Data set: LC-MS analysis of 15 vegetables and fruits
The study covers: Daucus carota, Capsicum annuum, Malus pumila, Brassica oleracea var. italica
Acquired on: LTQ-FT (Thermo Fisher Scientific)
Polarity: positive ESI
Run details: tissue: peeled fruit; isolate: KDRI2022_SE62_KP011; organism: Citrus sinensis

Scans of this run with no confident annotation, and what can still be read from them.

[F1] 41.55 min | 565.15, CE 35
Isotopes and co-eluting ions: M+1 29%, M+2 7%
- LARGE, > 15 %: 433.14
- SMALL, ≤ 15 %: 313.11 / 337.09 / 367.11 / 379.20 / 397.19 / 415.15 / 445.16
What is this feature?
Likely formula C26H28O14 ([M+H]+, ion C26H29O14+). The call may need more than this one scan. Confidence 0.70.
Possible structures for C26H28O14 [M+H]+ (probability): Isovitexin 2''-O-arabinoside, O=c1cc(-c2ccc(O)cc2)oc2cc(O)c(C3OC(CO)C(O)C(O)C3OC3OCC(O)C(O)C3O)c(O)c12: 7%; O=c1cc(-c2ccc(O)cc2)oc2c(C3OC(CO)C(O)C(O)C3OC3OCC(O)C(O)C3O)c(O)cc(O)c12: 4%; O=c1cc(-c2ccc(O)cc2)oc2c(C3OC(CO)C(O)C(O)C3OC3OC(CO)C(O)C3O)c(O)cc(O)c12: 3%; none of these: 86%

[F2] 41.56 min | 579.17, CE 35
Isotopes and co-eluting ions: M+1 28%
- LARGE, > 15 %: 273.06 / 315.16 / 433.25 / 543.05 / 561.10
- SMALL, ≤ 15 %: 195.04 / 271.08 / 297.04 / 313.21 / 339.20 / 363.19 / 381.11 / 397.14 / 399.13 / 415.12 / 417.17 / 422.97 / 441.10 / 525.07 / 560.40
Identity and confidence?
Ion formula probably C27H31O14+. The call may need more than this one scan.

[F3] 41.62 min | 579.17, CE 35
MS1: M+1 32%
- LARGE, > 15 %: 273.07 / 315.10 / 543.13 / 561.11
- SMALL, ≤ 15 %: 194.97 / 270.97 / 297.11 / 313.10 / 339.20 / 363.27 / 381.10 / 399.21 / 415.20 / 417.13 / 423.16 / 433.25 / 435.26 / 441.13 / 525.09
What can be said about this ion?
Ion formula probably C27H31O14+. The call may need more than this one scan.

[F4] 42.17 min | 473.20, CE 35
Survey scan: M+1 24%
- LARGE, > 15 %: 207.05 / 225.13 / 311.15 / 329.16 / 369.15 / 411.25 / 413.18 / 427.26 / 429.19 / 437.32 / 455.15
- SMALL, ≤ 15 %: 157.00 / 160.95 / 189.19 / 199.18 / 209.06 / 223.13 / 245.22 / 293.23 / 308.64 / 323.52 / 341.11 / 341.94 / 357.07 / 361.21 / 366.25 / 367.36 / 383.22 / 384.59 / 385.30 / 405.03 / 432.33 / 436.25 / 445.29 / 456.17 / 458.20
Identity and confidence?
Ion formula probably C22H33O11+. The call may need more than this one scan.

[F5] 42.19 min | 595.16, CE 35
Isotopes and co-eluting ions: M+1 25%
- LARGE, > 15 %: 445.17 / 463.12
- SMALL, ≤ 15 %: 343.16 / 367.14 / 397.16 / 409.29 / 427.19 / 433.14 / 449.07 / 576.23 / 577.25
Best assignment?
Ion formula probably C27H31O15+. The call may need more than this one scan. Confidence 0.81.

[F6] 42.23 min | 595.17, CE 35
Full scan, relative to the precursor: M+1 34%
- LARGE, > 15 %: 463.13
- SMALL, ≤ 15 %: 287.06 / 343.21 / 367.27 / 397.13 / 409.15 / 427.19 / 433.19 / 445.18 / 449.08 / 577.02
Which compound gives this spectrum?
Ion formula probably C27H31O15+. The call may need more than this one scan. Confidence 0.84.

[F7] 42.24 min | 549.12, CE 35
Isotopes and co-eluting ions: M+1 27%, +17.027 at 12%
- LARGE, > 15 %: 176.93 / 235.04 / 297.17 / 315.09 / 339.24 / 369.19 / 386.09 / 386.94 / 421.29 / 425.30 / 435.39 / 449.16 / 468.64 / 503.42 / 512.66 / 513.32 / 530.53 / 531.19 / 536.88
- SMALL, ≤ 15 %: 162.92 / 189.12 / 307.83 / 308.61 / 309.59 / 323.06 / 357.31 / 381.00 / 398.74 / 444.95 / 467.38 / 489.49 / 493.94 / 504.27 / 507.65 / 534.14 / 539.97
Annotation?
Ion formula probably C25H25O14+. The call may need more than this one scan.

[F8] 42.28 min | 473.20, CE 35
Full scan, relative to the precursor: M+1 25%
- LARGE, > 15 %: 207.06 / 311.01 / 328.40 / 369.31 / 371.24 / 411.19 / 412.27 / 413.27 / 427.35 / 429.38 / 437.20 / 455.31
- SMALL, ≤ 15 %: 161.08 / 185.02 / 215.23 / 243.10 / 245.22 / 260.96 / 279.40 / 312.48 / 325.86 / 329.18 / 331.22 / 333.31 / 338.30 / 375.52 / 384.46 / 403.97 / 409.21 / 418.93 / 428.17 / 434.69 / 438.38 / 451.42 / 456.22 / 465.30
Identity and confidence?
Ion formula probably C22H33O11+. The call may need more than this one scan.

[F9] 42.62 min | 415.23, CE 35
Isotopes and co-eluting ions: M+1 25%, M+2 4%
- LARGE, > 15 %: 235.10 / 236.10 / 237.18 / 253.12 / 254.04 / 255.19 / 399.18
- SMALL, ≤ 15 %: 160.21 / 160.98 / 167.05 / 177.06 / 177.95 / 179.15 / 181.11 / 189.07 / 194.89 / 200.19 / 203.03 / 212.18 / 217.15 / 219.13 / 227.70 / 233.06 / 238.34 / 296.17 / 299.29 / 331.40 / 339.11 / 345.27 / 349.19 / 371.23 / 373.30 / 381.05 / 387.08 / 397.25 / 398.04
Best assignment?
Ion formula probably C21H35O8+. The call may need more than this one scan.

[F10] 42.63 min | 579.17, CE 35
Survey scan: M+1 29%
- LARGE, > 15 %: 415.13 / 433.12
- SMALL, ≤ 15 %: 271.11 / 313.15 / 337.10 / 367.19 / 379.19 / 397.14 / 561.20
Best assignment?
Ion formula probably C27H31O14+. The call may need more than this one scan.

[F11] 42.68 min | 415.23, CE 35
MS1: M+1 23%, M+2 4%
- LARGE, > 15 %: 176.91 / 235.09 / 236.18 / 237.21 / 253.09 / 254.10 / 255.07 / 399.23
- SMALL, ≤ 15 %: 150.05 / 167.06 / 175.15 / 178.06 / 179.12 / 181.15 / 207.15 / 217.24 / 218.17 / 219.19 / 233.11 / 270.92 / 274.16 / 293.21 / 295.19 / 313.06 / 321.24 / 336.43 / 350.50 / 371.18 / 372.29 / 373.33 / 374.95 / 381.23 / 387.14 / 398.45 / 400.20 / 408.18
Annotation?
Ion formula probably C21H35O8+. The call may need more than this one scan.

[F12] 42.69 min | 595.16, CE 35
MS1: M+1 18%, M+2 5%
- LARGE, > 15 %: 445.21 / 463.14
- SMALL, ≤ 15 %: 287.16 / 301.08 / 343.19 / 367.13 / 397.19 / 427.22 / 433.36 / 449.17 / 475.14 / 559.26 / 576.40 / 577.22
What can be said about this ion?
Ion formula probably C27H31O15+. The call may need more than this one scan. Confidence 0.84.

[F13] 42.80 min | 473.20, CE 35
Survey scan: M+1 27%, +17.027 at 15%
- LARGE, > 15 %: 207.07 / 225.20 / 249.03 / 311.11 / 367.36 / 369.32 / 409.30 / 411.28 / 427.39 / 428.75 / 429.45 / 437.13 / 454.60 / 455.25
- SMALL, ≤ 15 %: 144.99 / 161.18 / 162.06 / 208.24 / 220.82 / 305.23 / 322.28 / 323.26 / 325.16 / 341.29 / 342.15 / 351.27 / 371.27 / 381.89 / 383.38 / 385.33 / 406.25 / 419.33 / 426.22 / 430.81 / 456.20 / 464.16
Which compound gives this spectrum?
Ion formula probably C22H33O11+. The call may need more than this one scan.

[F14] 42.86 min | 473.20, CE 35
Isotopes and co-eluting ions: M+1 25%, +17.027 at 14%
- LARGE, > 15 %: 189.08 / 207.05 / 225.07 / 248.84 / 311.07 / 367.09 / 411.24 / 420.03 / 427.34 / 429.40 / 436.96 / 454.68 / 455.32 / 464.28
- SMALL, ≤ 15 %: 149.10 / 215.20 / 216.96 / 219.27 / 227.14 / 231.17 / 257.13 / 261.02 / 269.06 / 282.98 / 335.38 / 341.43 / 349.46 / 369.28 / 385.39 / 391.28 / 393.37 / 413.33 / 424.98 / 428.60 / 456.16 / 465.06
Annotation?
Ion formula probably C22H33O11+. The call may need more than this one scan.

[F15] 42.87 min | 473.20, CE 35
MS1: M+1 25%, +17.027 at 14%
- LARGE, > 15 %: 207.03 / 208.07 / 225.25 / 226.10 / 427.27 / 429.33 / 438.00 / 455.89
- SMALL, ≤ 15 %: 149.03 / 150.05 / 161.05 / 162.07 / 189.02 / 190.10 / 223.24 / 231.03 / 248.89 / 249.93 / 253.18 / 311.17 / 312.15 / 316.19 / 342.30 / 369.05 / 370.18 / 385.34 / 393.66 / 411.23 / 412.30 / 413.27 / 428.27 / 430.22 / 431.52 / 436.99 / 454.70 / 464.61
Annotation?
Ion formula probably C22H33O11+. The call may need more than this one scan.

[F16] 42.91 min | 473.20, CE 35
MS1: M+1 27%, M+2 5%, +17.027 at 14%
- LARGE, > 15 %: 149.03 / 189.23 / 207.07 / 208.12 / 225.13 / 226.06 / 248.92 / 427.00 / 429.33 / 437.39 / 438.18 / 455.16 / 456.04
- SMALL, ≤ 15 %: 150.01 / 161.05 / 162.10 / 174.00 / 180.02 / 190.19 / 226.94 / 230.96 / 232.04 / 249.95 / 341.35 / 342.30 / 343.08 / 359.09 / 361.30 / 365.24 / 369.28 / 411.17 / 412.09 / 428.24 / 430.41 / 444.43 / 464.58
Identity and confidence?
Ion formula probably C22H33O11+. The call may need more than this one scan.
